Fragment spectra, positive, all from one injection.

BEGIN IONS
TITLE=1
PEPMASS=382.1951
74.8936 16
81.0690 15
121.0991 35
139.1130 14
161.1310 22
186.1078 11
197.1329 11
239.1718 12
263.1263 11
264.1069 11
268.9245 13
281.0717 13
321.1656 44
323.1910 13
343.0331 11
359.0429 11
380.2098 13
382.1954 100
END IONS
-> Ion formula probably C22H25FN3O2+. This scan alone may not settle the call. RT 278 s.

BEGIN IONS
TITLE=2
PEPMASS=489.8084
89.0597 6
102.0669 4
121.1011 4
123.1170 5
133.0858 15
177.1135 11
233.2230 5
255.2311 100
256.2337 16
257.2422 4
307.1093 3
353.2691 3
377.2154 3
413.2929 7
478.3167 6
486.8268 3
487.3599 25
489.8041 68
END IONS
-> Low-mass fragments fit 123.1170 C9H15+, 89.0597 C4H9O2+. RT 404 s.

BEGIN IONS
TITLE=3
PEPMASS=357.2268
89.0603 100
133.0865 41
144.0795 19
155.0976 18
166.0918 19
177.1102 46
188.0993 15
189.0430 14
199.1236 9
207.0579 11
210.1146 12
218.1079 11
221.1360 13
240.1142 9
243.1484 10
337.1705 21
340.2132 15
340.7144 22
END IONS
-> Ion formula probably C19H33O6+. Much of the strong signal is not assigned to this ion. RT 185 s.

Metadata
Sample origin: Homo sapiens
MS platform: maXis
Study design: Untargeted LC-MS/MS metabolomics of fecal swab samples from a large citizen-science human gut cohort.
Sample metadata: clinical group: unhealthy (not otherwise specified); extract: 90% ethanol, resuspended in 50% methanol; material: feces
Dataset: AmericanGut3K dataset
